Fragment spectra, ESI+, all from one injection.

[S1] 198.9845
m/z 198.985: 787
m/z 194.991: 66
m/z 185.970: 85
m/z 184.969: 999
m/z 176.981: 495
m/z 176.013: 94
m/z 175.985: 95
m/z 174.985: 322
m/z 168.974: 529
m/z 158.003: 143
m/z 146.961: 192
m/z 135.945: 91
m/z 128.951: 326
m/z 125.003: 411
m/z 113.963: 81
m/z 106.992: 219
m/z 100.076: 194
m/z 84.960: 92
Likely inorganic or metal-containing ion. (p = 0.80). It comes off at 53 s.

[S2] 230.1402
m/z 230.140: 999 "C12H16N5+ precursor"
m/z 207.949: 30
m/z 189.113: 66 "C10H13N4+ (C2H3N lost)"
m/z 154.027: 27
m/z 149.072: 52
m/z 148.087: 118 "C8H10N3+ (C4H6N2 lost)"
m/z 133.132: 29
m/z 124.087: 51 "C6H10N3+"
m/z 83.910: 26
Tentative composition C12H16N5+. A better scan would help confirm this. (p = 0.75). It comes off at 503 s.

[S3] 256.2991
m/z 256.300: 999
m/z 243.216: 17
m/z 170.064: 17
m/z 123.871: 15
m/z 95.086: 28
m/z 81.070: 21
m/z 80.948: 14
Tentative composition C17H38N+. It comes off at 605 s.

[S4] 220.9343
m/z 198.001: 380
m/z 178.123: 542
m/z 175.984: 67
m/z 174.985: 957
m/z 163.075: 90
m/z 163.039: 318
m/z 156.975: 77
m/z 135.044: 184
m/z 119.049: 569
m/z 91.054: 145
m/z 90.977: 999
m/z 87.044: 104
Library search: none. No formula scored well. It comes off at 281 s.

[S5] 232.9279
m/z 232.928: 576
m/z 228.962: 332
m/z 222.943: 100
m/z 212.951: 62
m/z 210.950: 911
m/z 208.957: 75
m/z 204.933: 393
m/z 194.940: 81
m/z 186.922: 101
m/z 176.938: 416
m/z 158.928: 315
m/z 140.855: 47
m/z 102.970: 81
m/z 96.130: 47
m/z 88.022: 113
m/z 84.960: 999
Likely inorganic or metal-containing ion. (p = 0.80). It comes off at 65 s.

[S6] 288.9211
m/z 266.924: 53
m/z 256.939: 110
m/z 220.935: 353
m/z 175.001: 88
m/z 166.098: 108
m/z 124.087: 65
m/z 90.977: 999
Likely inorganic or metal-containing ion. (p = 0.80). It comes off at 417 s.

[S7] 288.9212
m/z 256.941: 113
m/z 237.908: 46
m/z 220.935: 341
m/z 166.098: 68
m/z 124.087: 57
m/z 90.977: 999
Likely inorganic or metal-containing ion. (p = 0.80). It comes off at 339 s.

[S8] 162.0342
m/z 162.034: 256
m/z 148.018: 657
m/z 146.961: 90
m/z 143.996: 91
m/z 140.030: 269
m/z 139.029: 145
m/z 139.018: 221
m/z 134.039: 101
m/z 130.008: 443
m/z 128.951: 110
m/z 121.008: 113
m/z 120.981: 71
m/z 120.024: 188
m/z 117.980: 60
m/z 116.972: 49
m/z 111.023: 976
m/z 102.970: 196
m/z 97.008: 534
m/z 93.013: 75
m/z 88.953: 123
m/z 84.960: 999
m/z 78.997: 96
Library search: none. No formula scored well. Losses from the precursor: CO to 134.039, CH4O to 130.008, C2H2O to 120.024. It comes off at 43 s.

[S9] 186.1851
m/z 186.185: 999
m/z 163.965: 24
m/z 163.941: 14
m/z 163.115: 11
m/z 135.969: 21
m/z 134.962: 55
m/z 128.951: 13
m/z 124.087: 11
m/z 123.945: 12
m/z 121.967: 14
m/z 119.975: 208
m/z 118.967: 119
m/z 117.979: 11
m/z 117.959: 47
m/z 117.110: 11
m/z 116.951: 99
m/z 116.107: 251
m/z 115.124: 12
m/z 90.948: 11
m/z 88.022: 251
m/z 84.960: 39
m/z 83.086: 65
C11H24NO+; most likely C11H23NO as [M+H]+. No structure assigned. It comes off at 590 s.

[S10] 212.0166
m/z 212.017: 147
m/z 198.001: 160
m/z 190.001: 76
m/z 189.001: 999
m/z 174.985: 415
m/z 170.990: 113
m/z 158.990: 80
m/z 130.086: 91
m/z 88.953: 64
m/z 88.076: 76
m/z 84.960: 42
Reads as calcium adduct ion (CaC6H10N3OS+). (p = 0.66). It comes off at 42 s.

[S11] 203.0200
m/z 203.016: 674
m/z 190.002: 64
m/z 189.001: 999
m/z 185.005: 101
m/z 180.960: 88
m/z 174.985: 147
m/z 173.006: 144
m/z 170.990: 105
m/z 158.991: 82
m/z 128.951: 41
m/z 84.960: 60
Reads as calcium adduct ion (CaC10H11S+). (p = 0.84). It comes off at 43 s.

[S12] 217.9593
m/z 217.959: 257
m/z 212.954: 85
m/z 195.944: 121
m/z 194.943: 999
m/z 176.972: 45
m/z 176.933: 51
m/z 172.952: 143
Likely inorganic or metal-containing ion. (p = 0.80). It comes off at 80 s.

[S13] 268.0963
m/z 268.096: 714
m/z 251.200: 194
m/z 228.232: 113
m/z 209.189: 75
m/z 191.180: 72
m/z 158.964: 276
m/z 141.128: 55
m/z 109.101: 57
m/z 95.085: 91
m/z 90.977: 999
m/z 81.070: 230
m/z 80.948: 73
Tentative composition C12H15KN5+. This ion alone may not settle the call. Much of the strong signal is not assigned to this ion. It comes off at 573 s.

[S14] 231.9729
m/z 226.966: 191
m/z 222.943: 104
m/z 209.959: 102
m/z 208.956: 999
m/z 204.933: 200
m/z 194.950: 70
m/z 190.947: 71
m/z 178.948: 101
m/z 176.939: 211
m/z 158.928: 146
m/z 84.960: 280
Likely inorganic or metal-containing ion. (p = 0.80). It comes off at 57 s.

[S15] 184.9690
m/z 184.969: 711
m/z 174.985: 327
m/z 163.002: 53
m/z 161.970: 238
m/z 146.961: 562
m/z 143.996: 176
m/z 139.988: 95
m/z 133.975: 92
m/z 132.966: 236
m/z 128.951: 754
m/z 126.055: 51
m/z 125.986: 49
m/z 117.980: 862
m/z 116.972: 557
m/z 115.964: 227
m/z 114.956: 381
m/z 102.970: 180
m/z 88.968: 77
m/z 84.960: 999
Likely inorganic or metal-containing ion. (p = 0.80). It comes off at 53 s.

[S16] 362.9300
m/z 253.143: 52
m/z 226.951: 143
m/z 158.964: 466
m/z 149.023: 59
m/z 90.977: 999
Reads as salt cluster ion (C2H9O10SNa6+). (p = 0.97). It comes off at 596 s.

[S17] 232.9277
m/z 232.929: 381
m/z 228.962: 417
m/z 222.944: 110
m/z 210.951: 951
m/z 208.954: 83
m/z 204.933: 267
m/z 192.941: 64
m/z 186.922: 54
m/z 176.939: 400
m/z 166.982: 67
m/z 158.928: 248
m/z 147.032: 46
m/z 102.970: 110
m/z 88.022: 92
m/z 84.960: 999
Likely inorganic or metal-containing ion. (p = 0.80). It comes off at 164 s.

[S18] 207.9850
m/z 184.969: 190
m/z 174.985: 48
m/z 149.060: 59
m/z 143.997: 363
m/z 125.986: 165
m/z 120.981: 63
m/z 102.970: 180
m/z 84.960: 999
Likely inorganic or metal-containing ion. (p = 0.80). It comes off at 309 s.

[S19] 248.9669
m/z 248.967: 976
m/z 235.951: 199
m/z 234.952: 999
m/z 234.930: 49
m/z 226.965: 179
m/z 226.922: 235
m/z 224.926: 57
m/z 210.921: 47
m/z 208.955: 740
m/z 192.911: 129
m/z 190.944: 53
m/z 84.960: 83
Likely inorganic or metal-containing ion. (p = 0.80). It comes off at 45 s.

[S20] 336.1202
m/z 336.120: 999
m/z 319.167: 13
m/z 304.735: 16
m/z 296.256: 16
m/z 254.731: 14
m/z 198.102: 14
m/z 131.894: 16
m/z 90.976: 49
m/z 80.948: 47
Ion formula C18H19NNaO4+; adduct and structure open. A better scan would help confirm this. It comes off at 572 s.

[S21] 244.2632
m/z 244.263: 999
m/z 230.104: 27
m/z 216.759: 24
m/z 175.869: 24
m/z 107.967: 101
Tentative composition C15H34NO+. It comes off at 534 s.

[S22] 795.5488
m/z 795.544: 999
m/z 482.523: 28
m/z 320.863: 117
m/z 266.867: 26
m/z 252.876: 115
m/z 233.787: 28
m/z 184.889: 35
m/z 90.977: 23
Tentative composition C39H80NaO14+. This ion alone may not settle the call. It comes off at 607 s.

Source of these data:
Mass spectrometer: Q Exactive
Method: positive mode
Run type: blank
Data set: Marine DOM Hawaii K-Bay Survey
Tags: DOM, K-Bay, Hawaii, Environmental Metabolomics
